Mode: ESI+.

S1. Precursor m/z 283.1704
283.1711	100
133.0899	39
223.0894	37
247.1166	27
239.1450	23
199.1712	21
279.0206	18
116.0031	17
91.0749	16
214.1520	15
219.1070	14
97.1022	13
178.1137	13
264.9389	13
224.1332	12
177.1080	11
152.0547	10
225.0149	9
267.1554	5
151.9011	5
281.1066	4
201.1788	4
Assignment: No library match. No confident formula. Fragments with one fitting formula: 97.1022 C7H13+, 91.0749 C4H11O2+. It comes off at 2.2 min.

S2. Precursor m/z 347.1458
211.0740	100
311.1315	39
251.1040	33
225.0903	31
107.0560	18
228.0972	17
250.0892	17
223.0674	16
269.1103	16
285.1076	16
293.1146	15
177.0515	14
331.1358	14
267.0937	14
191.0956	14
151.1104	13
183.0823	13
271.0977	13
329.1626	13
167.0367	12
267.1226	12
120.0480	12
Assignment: Ion formula probably C19H23O6+. This scan alone may not settle the call. Much of the strong signal is not assigned to this ion. It comes off at 2.7 min.

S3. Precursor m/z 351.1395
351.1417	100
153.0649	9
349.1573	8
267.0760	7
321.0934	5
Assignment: Ion formula probably C16H24NaO7+. This ion alone may not settle the call. It comes off at 2.7 min.

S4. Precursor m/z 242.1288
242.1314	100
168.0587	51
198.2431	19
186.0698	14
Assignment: Ion formula probably C13H21ClNO+. It comes off at 3.3 min.

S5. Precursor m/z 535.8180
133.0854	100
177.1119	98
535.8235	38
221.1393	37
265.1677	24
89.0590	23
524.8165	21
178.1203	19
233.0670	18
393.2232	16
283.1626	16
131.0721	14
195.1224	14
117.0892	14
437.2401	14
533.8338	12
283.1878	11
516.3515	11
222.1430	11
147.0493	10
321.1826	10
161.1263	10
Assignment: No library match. No confident formula. Fragments with one fitting formula: 89.0590 C4H9O2+. Commonly read as 89.0590 (polyethylene glycol unit), though other structures fit. It comes off at 3.6 min.

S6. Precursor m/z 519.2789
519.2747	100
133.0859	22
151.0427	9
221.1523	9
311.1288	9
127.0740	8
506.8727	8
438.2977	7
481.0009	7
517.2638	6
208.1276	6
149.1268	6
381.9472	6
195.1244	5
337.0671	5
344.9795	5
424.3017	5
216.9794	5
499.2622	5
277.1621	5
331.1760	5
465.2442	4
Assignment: Ion formula probably C23H44NaO11+. This ion alone may not settle the call. It comes off at 3.9 min.

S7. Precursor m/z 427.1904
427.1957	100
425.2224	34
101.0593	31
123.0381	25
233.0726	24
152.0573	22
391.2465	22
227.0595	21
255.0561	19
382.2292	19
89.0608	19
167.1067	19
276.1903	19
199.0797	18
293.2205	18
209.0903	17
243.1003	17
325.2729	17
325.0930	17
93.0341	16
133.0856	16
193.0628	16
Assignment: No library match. No confident formula. Fragments with one fitting formula: 93.0341 C6H5O+, 89.0608 C4H9O2+. Commonly read as 89.0608 (polyethylene glycol unit), though other structures fit. It comes off at 4.0 min.

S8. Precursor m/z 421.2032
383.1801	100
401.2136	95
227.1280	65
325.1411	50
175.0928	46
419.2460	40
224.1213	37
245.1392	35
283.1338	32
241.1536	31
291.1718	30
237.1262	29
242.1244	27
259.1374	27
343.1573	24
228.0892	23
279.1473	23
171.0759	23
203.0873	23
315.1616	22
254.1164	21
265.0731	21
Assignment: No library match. No confident formula. Precursor loses C6H6 to 343.1573. It comes off at 4.2 min.

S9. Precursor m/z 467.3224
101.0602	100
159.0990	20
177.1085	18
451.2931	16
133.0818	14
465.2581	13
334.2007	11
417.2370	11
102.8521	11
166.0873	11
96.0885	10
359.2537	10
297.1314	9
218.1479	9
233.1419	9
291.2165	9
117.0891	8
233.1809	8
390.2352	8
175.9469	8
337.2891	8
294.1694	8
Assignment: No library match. No confident formula. Fragments with one fitting formula: 166.0873 C9H12NO2+, 101.0602 C5H9O2+. It comes off at 4.9 min.

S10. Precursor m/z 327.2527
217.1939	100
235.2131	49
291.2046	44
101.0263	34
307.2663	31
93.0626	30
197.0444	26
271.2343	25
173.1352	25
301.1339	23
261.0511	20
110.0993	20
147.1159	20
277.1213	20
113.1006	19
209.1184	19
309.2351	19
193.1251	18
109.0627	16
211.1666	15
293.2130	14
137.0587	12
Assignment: Ion formula probably C19H35O4+. Much of the strong signal is not assigned to this ion. It comes off at 5.5 min.

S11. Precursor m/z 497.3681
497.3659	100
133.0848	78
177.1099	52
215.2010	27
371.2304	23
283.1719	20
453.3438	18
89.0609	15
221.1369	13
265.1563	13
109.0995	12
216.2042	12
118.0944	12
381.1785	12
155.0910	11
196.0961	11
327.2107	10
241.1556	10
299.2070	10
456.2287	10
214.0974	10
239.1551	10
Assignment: Ion formula probably C25H53O9+. It comes off at 5.6 min.

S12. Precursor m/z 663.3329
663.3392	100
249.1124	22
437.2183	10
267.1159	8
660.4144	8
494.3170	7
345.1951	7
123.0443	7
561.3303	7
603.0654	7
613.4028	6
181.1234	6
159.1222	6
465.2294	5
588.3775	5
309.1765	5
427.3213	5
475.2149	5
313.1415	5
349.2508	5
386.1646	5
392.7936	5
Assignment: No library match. No confident formula. It comes off at 5.7 min.

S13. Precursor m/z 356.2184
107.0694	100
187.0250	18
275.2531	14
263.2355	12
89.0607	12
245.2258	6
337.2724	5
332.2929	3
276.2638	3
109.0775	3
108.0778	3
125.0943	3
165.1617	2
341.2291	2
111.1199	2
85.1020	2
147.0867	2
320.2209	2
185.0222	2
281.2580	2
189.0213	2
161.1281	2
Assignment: Tentatively 2-(2-dodecoxyethoxy)ethyl hydrogen sulfate, CCCCCCCCCCCCOCCOCCOS(=O)(=O)O or a related isomer (C16H34O6S, [M+H]+). What was isolated is the M+1 isotope of that ion. (p = 0.50). It comes off at 5.9 min.

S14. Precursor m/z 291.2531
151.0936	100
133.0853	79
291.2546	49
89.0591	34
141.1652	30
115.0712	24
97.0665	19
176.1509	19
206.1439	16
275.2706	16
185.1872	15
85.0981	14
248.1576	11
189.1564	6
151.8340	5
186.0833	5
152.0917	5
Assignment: Ion C16H35O4+, likely [M+H]+ of C16H34O4; structure open. It comes off at 5.9 min.

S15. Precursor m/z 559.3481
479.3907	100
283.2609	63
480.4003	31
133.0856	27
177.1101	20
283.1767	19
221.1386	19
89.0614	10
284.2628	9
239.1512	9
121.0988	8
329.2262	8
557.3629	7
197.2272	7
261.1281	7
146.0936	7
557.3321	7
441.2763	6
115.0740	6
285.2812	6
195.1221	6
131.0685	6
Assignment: Ion C26H55O10S+, likely [M+H]+ of C26H54O10S; structure open. Class: Organic sulfuric acids and derivatives. This scan alone may not settle the call. (p = 0.88). It comes off at 6.9 min.
Peak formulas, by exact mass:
479.3907 = C26H55O7+ loss of SO3
283.2609 = C18H35O2+
283.1767 = C12H27O7+
221.1386 = C10H21O5+
197.2272 = C14H29+
195.1221 = C8H19O5+
133.0856 = C6H13O3+
115.0740 = C6H11O2+
Structure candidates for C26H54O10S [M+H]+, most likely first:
CCCCCCCCCCCCCCOCCOCCOCCOCCOCCOCCOS(=O)(=O)O, p=0.42
other, p=0.58

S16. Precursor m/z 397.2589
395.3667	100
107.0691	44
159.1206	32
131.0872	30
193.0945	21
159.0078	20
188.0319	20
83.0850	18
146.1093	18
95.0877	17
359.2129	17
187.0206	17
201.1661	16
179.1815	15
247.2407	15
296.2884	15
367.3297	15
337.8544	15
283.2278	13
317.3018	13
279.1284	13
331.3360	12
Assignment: Ion formula probably C19H41O6S+. This scan alone may not settle the call. Much of the strong signal is not assigned to this ion. It comes off at 7.0 min.

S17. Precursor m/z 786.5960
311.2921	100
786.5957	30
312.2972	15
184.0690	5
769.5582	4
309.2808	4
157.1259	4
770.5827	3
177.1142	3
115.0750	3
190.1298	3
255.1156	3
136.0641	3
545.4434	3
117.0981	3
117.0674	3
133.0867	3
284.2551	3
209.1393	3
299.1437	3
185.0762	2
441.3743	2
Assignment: Tentatively CCCCCCCCCCCCCCCCCC(=O)OCCOCCOCCOCCOCCOCCOCCOCCOCCOCCOCCO or a related isomer (C40H80O13, [M+NH4]+). This scan alone may not settle the call. (p = 0.59). It comes off at 7.9 min.
Peak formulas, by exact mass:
786.5957 = C40H84NO13+ (precursor)
311.2921 = C20H39O2+
Structure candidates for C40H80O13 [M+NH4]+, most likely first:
CCCCCCCCCCCCCCCCCC(=O)OCCOCCOCCOCCOCCOCCOCCOCCOCCOCCOCCO, p=0.59
other, p=0.41

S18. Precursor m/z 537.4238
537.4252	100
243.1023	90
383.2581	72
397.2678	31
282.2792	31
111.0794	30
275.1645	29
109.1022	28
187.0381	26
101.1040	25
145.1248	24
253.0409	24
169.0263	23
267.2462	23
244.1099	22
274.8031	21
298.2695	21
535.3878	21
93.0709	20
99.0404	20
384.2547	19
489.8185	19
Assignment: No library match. No confident formula. Fragments with one fitting formula: 109.1022 C8H13+, 93.0709 C7H9+. It comes off at 8.7 min.

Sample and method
Species: Homo sapiens
Mass spectrometer: maXis
Preparation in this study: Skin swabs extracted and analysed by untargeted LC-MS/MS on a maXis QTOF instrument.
Material: skin swab
Clinical group: psoriasis
Dataset: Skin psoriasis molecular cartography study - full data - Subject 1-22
